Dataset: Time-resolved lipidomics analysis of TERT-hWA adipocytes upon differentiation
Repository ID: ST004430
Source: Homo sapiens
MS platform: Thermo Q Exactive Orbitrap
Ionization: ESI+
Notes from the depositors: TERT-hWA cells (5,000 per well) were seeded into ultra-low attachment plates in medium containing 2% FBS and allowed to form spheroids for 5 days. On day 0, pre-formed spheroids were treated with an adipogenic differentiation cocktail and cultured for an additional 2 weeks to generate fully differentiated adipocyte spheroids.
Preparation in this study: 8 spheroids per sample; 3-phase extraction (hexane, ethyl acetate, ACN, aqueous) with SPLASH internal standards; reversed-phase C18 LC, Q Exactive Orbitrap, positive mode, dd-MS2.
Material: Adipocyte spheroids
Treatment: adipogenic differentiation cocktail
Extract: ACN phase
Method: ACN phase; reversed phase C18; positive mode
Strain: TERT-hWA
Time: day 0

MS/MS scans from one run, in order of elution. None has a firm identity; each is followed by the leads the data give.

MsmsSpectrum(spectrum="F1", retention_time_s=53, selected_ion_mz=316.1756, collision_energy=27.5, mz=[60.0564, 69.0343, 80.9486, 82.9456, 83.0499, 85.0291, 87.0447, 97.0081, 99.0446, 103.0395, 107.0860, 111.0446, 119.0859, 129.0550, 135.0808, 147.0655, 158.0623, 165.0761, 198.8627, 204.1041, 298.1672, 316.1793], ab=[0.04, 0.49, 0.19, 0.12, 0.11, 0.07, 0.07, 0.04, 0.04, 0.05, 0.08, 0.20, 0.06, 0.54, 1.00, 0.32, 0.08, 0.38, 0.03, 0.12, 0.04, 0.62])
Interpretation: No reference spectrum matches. No formula scored well. Fragments with one fitting formula: 165.0761 C6H13O5+, 147.0655 C6H11O4+, 135.0808 C9H11O+, 129.0550 C6H9O3+, 119.0859 C9H11+, 111.0446 C6H7O2+, 107.0860 C8H11+, 87.0447 C4H7O2+, 85.0291 C4H5O2+.

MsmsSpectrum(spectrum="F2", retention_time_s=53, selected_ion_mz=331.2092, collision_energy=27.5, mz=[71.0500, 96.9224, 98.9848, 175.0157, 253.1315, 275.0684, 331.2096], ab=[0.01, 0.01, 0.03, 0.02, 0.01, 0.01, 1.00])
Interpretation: Ion formula probably C15H32NaO6+. This ion alone may not settle the call.

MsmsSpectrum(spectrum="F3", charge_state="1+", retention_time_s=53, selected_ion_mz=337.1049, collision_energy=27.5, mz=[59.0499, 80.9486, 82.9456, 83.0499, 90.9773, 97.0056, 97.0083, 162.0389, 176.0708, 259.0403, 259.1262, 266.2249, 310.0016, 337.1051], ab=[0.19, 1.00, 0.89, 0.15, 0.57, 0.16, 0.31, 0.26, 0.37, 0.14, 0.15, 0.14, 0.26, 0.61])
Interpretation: Composition C15H22KO6+; not identified further. This ion alone may not settle the call.

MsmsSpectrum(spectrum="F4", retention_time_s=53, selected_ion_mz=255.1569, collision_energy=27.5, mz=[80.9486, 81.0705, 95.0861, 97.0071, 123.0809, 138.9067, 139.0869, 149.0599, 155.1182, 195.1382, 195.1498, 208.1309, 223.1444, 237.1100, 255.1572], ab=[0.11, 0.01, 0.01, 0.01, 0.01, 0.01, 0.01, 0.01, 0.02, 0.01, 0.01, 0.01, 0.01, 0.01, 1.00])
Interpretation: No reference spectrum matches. No formula scored well. The spectrum may be mixed.

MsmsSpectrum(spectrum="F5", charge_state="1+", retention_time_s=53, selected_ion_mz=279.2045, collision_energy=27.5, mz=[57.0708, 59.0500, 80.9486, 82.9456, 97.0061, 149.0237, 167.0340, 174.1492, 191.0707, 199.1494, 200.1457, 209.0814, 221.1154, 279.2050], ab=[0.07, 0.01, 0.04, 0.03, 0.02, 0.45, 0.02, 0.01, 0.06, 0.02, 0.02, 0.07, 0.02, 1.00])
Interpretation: Composition C14H28N2NaO2+; not identified further. This ion alone may not settle the call. The spectrum may be mixed.

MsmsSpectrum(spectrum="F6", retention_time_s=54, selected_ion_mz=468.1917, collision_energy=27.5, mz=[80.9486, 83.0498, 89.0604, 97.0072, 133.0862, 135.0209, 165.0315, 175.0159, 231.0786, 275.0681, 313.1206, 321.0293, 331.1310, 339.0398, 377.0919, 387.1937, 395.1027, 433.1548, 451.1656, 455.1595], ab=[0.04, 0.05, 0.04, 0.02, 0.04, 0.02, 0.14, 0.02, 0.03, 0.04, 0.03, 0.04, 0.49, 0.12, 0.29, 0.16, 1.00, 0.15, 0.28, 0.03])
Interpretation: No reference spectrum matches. No formula scored well. Precursor loses NH3 to 451.1656, H2O + NH3 to 433.1548. Fragments with one fitting formula: 83.0498 C5H7O+.

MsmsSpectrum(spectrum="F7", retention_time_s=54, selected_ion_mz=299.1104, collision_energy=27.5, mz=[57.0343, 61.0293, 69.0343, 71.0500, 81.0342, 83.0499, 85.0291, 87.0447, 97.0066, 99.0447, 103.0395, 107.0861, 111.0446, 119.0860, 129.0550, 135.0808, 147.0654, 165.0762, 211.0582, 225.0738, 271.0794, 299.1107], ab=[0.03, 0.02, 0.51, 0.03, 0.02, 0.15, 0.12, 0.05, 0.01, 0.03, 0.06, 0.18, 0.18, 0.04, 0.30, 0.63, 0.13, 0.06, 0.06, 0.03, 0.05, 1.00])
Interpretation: Ion C12H20NaO7+, likely [M+Na]+ of C12H20O7; structure open. The spectrum may be mixed.
Annotated peaks: 299.1107 = precursor; 271.0794 = C10H16NaO7+; 225.0738 = C9H14NaO5+; 211.0582 = C8H12NaO5+; 165.0762 = C6H13O5+; 147.0654 = C6H11O4+; 135.0808 = C9H11O+; 129.0550 = C6H9O3+; 119.0860 = C9H11+; 111.0446 = C6H7O2+; 107.0861 = C8H11+; 103.0395 = C4H7O3+; 99.0447 = C5H7O2+; 87.0447 = C4H7O2+; 85.0291 = C4H5O2+; 83.0499 = C5H7O+; 71.0500 = C4H7O+; 69.0343 = C4H5O+; 57.0343 = C3H5O+
Candidates for C12H20O7 [M+Na]+, with the chance of each: 3R-[3R-(3R-Hydroxybutyryloxy)-butyryloxy)buteric acid, CC(O)CC(=O)OC(C)CC(=O)OC(C)CC(=O)O (0.49); something else (0.51)

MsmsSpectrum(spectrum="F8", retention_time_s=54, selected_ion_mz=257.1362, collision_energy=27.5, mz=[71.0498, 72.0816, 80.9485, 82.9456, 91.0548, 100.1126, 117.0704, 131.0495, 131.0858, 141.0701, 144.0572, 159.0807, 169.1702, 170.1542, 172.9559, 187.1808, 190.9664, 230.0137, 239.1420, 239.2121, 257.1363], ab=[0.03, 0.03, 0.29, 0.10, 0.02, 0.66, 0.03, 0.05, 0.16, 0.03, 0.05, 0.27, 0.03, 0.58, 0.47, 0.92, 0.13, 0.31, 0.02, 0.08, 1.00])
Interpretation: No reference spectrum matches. No formula scored well. Fragments with one fitting formula: 131.0858 C10H11+, 100.1126 C6H14N+. The spectrum may be mixed.

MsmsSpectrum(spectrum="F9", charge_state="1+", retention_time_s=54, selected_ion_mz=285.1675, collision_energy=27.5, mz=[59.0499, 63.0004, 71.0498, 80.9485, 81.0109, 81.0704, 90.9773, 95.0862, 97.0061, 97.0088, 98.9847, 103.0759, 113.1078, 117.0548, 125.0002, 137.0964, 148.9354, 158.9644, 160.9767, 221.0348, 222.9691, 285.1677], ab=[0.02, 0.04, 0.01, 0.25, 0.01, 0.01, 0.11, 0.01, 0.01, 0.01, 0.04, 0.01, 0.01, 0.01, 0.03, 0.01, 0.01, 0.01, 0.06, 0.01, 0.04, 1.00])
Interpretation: Ion formula probably C13H26NaO5+. This ion alone may not settle the call. The spectrum may be mixed.

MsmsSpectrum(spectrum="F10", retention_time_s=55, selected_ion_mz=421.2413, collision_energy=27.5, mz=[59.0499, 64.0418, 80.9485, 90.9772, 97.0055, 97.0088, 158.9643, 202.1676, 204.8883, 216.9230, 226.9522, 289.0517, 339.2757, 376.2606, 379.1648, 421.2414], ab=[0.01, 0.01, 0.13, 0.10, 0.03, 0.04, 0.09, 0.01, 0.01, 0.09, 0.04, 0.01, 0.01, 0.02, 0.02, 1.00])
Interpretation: Composition C18H38NaO9+; not identified further. This ion alone may not settle the call.

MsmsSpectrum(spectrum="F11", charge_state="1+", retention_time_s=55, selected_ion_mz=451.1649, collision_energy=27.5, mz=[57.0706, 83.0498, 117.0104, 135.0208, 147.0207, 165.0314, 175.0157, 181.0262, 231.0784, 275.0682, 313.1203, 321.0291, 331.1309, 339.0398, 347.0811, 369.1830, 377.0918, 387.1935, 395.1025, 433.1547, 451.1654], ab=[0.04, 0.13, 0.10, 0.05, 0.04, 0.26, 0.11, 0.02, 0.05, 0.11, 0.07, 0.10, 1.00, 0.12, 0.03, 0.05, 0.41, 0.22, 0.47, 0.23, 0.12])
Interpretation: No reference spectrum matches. Tentative formulas, best first: C19H33O8P2+ (score 0.89, explains 97%). If right, neutral C19H32O8P2, [M+H]+. Assuming C19H33O8P2+: assigned ions: 433.1547 C19H31O7P2+, 395.1025 C15H25O8P2+, 377.0918 C15H23O7P2+, 369.1830 C19H30O5P+, 339.0398 C11H17O8P2+, 321.0291 C11H15O7P2+, 313.1203 C15H22O5P+, 231.0784 C10H16O4P+, 175.0157 C6H8O4P+, 165.0314 C5H10O4P+, 135.0208 C4H8O3P+, 83.0498 C5H7O+. Precursor loses H2O to 433.1547, C4H8 to 395.1025.

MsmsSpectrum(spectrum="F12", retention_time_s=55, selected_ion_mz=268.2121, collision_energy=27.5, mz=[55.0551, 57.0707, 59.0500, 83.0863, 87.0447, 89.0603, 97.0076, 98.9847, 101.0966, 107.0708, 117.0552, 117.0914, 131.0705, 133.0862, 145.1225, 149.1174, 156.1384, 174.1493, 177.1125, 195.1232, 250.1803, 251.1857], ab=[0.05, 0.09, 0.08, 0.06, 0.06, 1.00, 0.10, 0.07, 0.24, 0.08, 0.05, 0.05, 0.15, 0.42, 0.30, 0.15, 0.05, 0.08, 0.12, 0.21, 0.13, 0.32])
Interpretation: [M+NH4]+ of C12H26O5, probably Tetraethyleneglycol monobutyl ether, CCCCOCCOCCOCCOCCO.
Annotated peaks: 251.1857 = C12H27O5+; 195.1232 = C8H19O5+ (*OCCOCCOCCOCCO); 174.1493 = C9H20NO2+; 156.1384 = C9H18NO+; 149.1174 = C7H17O3+; 145.1225 = C8H17O2+ (*CCOCCOCCCC); 133.0862 = C6H13O3+ (*CCOCCOCCO); 131.0705 = C6H11O3+; 117.0914 = C6H13O2+ (*OCCOCCCC); 117.0552 = C5H9O3+; 107.0708 = C4H11O3+ (*OCCOCCO); 101.0966 = C6H13O+ (*CCOCCCC); 89.0603 = C4H9O2+ (*CCOCCO); 87.0447 = C4H7O2+; 83.0863 = C6H11+; 59.0500 = C3H7O+; 57.0707 = C4H9+ (*CCCC); 55.0551 = C4H7+
Candidates for C12H26O5 [M+NH4]+, with the chance of each: Tetraethyleneglycol monobutyl ether, CCCCOCCOCCOCCOCCO (0.87); something else (0.13)

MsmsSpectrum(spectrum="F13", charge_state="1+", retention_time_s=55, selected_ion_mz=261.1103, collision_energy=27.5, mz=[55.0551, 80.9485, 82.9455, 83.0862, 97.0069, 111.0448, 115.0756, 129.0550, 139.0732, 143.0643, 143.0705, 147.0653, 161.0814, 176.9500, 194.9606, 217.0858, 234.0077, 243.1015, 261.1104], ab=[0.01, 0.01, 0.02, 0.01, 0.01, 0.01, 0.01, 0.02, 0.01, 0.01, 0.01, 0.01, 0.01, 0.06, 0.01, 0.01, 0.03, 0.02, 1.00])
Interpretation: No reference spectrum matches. No formula scored well. Fragments with one fitting formula: 161.0814 C7H13O4+, 147.0653 C6H11O4+, 143.0705 C7H11O3+, 129.0550 C6H9O3+, 115.0756 C6H11O2+, 111.0448 C6H7O2+, 83.0862 C6H11+. The spectrum may be mixed.

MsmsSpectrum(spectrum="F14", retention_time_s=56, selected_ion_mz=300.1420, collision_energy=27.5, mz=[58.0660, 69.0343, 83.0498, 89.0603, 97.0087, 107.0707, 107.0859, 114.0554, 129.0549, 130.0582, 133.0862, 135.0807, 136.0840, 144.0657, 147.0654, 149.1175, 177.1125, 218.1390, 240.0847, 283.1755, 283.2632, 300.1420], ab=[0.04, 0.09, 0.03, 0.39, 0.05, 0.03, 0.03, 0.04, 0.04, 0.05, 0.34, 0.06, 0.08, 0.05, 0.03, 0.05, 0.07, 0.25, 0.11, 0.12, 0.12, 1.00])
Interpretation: Ion formula probably C12H23NNaO6+. This ion alone may not settle the call. The spectrum may be mixed.
Annotated peaks: 300.1420 = precursor; 240.0847 = C9H15NNaO5+; 218.1390 = C10H20NO4+; 177.1125 = C8H17O4+; 149.1175 = C7H17O3+; 147.0654 = C6H11O4+; 144.0657 = C6H10NO3+; 135.0807 = C9H11O+; 133.0862 = C6H13O3+; 129.0549 = C6H9O3+; 114.0554 = C5H8NO2+; 107.0859 = C8H11+; 107.0707 = C4H11O3+; 89.0603 = C4H9O2+; 83.0498 = C5H7O+; 69.0343 = C4H5O+; 58.0660 = C3H8N+

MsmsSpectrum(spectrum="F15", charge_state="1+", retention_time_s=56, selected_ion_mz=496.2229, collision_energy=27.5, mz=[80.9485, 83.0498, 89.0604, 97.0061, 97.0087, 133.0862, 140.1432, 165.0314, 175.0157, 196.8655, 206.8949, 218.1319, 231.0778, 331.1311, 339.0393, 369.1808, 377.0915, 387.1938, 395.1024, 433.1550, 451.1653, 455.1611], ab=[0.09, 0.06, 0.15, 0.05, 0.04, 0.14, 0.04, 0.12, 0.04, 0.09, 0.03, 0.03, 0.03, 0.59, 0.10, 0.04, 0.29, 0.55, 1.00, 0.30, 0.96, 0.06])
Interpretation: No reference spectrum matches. No formula scored well. Precursor loses C2H7N to 451.1653. Fragments with one fitting formula: 133.0862 C6H13O3+, 89.0604 C4H9O2+, 83.0498 C5H7O+. Commonly read as 89.0604 (polyethylene glycol unit), though other structures fit.

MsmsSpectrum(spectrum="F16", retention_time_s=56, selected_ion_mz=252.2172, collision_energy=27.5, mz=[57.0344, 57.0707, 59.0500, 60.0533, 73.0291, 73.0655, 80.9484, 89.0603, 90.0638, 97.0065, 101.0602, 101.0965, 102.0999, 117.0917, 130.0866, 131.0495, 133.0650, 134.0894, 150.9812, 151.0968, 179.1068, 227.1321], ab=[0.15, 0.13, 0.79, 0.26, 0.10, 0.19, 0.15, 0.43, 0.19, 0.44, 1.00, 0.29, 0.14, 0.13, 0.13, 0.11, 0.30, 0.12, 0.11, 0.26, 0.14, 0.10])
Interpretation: Ion C12H30NO4+, likely [M+NH4]+ of C12H26O4; structure open. Likely class: Organooxygen compounds. A better scan would help confirm this. The spectrum may be mixed.
Annotated peaks: 151.0968 = C6H15O4+; 117.0917 = C6H13O2+; 101.0965 = C6H13O+; 101.0602 = C5H9O2+; 89.0603 = C4H9O2+; 73.0655 = C4H9O+; 73.0291 = C3H5O2+; 59.0500 = C3H7O+; 57.0707 = C4H9+; 57.0344 = C3H5O+

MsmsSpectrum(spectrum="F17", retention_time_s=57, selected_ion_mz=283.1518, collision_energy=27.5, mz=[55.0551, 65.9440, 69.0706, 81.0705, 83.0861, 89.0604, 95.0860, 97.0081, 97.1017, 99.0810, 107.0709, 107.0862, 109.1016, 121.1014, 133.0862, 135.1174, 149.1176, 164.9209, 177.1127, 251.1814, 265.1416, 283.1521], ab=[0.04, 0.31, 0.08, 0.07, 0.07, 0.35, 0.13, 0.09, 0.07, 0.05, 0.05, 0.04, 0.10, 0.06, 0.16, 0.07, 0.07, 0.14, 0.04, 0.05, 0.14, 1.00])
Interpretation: Ion formula probably C13H24NaO5+. A better scan would help confirm this. The spectrum may be mixed.
Annotated peaks: 283.1521 = precursor; 265.1416 = C13H22NaO4+; 177.1127 = C8H17O4+; 149.1176 = C7H17O3+; 135.1174 = C10H15+; 133.0862 = C6H13O3+; 121.1014 = C9H13+; 109.1016 = C8H13+; 107.0862 = C8H11+; 107.0709 = C4H11O3+; 99.0810 = C6H11O+; 97.1017 = C7H13+; 95.0860 = C7H11+; 89.0604 = C4H9O2+; 83.0861 = C6H11+; 81.0705 = C6H9+; 69.0706 = C5H9+; 55.0551 = C4H7+

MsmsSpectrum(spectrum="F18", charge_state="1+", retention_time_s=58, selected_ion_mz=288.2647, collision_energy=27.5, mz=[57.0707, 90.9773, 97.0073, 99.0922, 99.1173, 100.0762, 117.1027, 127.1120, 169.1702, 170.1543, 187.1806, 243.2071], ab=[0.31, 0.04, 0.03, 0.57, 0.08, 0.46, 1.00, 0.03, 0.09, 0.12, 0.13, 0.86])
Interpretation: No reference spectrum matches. Tentative formulas, best first: C15H34N3O2+ (score 0.65, explains 74%). If right, neutral C15H33N3O2, [M+H]+. Assuming C15H34N3O2+: fragments: 243.2071 C13H27N2O2+, 187.1806 C10H23N2O+, 170.1543 C10H20NO+, 169.1702 C10H21N2+, 117.1027 C5H13N2O+, 100.0762 C5H10NO+, 99.1173 C7H15+, 99.0922 C5H11N2+, 57.0707 C4H9+. Precursor loses C2H7N to 243.2071.

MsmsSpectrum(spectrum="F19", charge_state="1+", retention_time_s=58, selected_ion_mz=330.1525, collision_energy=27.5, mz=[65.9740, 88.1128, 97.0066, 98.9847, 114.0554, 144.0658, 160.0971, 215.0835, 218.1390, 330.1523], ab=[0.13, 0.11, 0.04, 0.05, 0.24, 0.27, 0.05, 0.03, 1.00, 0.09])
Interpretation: Ion C13H25NNaO7+, likely [M+Na]+ of C13H25NO7; structure open. This ion alone may not settle the call.
Annotated peaks: 330.1523 = precursor; 218.1390 = C10H20NO4+; 160.0971 = C7H14NO3+; 144.0658 = C6H10NO3+; 114.0554 = C5H8NO2+; 88.1128 = C5H14N+

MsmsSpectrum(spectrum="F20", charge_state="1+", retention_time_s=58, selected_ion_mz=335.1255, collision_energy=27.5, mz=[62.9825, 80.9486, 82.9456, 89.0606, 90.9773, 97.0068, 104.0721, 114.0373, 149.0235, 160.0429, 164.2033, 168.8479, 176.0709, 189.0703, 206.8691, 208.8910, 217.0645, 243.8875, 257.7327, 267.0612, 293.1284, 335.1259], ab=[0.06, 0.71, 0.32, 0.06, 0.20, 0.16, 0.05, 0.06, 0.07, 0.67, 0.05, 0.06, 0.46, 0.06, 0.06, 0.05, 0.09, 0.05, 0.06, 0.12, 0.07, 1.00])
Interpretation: Composition C19H20NaO4+; not identified further. This ion alone may not settle the call. Much of the strong signal is not assigned to this ion.

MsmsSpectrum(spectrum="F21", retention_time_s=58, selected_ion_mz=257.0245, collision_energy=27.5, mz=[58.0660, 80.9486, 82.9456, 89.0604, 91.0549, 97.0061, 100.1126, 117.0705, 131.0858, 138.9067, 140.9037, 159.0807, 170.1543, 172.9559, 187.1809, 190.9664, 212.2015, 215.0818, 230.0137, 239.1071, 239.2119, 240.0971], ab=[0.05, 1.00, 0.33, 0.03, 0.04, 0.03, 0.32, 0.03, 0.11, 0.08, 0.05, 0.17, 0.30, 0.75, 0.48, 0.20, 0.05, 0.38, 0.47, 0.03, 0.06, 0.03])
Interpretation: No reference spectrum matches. No formula scored well. Precursor loses HCN to 230.0137. The spectrum may be mixed.

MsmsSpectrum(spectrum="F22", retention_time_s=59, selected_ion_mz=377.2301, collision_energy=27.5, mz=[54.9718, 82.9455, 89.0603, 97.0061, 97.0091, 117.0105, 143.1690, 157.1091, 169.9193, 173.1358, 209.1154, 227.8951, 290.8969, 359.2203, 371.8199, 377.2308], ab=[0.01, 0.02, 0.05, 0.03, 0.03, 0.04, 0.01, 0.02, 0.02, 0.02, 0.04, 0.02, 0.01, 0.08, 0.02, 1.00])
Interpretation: Ion formula probably C20H34NaO5+.
